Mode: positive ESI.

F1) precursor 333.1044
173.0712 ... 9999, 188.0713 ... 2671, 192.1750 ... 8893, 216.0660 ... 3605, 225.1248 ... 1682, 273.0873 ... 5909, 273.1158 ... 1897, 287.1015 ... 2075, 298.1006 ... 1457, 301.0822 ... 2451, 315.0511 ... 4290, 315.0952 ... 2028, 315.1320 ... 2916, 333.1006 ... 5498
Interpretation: Precursor loses H2O to 315.0952. RT 3.0 min.

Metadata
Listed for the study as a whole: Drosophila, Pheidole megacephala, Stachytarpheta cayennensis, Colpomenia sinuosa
Instrument: Q Exactive
Method: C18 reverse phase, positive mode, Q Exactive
Latitude and longitude as deposited: 21.62 N, 158.02 W
Material: seawater dissolved organic matter
Extract: methanol (100%)
Data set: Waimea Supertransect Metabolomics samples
